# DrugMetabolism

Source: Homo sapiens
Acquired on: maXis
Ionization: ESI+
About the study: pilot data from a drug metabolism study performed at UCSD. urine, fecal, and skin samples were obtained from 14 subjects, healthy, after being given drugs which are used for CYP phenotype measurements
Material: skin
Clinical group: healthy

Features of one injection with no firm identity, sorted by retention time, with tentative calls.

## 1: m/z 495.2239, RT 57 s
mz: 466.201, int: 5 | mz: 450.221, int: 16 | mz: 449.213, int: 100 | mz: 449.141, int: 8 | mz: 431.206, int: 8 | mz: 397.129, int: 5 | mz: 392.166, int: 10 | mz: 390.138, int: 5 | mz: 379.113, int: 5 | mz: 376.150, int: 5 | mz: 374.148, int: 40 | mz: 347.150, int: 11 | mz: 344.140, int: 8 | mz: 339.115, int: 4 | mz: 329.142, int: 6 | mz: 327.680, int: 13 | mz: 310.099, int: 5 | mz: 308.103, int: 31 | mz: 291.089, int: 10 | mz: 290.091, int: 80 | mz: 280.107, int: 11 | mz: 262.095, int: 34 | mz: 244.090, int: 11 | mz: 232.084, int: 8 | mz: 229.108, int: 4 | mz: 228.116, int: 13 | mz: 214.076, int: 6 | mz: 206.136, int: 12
Tentative composition C26H31N4O6+.
Assigned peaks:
  228.116 C6H18N3O6+
  244.090 C9H14N3O5+
  262.095 C16H12N3O+
  280.107 C16H14N3O2+
  290.091 C17H12N3O2+
  291.089 C16H11N4O2+
  308.103 C17H14N3O3+ (C9H17NO3 lost)
  310.099 C13H16N3O6+ (C13H15N lost)
  344.140 C21H18N3O2+ (C5H13NO4 lost)
  374.148 C22H20N3O3+ (C4H11NO3 lost)
  397.129 C23H17N4O3+ (C3H14O3 lost)
  431.206 C25H27N4O3+ (CH2O2 + H2O lost)
  449.213 C25H29N4O4+ (CH2O2 lost)

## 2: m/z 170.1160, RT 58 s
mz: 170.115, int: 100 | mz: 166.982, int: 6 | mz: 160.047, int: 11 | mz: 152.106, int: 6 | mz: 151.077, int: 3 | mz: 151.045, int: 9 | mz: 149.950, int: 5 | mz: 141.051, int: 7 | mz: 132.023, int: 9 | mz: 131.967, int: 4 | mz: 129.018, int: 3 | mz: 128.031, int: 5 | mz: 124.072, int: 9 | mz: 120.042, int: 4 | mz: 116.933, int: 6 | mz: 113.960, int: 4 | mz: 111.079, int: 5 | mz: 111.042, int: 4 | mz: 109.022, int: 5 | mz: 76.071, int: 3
Tentative composition C9H16NO2+. Possibly formed in the source.

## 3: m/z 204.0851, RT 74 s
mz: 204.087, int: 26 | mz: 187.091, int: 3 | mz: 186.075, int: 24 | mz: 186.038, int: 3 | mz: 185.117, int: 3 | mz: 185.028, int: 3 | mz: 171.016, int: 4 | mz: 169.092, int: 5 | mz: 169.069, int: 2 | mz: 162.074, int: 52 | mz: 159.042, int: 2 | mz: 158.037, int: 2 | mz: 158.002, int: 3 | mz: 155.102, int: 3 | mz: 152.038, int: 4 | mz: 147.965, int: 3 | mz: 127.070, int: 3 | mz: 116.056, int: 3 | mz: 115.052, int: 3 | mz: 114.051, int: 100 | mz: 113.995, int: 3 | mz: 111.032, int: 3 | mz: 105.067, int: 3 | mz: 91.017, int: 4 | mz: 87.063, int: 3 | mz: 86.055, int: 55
Ion formula C8H14NO5+; adduct and structure open. This scan alone may not settle the call. Some main peaks are unassigned, so the spectrum may be mixed.

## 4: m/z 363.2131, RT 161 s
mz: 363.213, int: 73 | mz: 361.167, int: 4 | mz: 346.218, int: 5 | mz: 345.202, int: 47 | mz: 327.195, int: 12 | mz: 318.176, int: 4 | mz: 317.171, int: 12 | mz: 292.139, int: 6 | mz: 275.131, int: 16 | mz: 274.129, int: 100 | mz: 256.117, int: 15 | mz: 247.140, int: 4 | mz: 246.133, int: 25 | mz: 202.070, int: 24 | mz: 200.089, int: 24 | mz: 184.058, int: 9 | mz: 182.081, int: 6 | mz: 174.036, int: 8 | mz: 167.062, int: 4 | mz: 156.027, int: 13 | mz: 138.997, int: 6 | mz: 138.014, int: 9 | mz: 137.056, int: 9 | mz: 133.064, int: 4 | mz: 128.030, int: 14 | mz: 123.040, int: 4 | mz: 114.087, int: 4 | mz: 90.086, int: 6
Tentative composition C21H31O5+. The call may need more than this one scan. Some main peaks are unassigned, so the spectrum may be mixed.

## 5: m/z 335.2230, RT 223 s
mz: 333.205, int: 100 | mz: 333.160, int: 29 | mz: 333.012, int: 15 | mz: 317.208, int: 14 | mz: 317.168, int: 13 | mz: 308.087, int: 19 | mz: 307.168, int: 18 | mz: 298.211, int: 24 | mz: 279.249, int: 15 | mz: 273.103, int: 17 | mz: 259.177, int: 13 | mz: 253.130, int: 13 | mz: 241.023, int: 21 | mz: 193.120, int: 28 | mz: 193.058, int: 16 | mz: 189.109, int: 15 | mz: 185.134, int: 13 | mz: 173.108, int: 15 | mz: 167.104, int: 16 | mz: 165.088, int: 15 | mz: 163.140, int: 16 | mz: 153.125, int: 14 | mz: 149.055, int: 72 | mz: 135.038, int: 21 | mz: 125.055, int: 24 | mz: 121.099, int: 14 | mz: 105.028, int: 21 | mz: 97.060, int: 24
Tentative composition C20H31O4+. This scan alone may not settle the call.

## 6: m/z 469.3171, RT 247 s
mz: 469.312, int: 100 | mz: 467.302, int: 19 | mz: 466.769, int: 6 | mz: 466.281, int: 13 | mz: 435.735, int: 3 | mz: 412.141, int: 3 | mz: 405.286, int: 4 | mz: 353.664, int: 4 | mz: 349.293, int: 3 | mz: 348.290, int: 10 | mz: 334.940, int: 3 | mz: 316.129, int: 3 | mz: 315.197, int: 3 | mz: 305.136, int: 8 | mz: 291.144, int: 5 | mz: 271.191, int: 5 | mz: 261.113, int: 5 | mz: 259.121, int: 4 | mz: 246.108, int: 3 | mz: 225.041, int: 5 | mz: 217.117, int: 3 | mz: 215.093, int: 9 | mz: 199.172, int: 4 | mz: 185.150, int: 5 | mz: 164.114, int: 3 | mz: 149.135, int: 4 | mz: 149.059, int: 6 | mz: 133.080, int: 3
Tentative composition C24H46NaO7+. This ion alone may not settle the call.

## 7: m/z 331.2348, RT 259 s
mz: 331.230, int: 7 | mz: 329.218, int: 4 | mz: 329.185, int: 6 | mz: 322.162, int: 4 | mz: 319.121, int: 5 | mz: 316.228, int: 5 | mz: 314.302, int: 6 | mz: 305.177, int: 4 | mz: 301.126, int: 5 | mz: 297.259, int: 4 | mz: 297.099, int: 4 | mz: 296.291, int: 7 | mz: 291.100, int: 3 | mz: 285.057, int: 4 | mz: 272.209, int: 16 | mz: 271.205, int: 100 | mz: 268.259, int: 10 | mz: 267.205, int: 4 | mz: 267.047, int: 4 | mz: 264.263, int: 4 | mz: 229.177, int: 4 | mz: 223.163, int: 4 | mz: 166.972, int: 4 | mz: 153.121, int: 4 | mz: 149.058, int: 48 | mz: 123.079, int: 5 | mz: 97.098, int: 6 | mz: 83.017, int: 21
Formula candidates: C20H31N2O2+, score 0.08.

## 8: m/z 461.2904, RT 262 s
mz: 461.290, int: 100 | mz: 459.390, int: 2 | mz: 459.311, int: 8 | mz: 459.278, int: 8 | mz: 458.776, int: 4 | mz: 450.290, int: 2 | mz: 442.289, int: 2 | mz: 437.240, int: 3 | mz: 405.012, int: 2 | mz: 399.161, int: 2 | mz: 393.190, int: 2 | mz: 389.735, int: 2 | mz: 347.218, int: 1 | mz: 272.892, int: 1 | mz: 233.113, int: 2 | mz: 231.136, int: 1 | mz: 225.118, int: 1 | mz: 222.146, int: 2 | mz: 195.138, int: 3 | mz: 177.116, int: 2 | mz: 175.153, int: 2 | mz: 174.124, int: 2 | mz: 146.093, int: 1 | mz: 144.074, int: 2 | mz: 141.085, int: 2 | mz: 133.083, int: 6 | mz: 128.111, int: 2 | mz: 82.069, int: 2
By mass alone: 144.074 C5H10N3O2+.

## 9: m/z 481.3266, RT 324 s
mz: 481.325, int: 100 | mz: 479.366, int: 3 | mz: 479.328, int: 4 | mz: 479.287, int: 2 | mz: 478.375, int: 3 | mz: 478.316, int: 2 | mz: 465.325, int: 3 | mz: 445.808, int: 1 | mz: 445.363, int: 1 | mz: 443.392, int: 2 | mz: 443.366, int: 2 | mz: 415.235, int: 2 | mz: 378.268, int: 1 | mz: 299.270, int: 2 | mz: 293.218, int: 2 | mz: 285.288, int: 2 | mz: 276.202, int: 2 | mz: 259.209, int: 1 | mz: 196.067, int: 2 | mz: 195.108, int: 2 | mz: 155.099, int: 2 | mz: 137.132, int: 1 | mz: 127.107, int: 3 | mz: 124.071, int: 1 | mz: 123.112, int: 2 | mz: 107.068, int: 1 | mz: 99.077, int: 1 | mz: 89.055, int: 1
Tentative composition C29H46NaO4+. This ion alone may not settle the call.

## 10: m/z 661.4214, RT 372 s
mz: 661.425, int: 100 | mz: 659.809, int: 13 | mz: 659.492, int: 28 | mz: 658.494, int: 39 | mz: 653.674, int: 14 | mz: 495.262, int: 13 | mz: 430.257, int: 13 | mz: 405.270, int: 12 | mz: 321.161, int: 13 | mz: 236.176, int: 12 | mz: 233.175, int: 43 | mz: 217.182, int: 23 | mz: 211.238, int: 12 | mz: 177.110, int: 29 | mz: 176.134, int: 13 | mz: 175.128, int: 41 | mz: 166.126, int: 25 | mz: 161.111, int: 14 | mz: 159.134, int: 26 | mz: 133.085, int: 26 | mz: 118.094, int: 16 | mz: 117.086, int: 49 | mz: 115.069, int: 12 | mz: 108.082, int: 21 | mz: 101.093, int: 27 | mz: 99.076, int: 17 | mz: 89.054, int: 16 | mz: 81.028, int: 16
Tentative composition C31H65O12S+. This ion alone may not settle the call.

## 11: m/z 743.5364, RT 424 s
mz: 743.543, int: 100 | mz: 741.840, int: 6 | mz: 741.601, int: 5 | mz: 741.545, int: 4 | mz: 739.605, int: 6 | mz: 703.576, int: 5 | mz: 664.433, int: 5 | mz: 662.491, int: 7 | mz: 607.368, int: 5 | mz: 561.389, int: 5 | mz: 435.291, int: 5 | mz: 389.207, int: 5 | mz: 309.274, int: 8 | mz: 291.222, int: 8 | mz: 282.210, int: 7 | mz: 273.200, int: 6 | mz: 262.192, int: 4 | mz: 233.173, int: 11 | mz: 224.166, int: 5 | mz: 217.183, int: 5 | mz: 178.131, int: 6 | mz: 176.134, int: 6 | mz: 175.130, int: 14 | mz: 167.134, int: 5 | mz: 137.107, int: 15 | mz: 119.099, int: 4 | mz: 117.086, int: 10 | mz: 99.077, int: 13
By mass alone: 137.107 C8H13N2+.
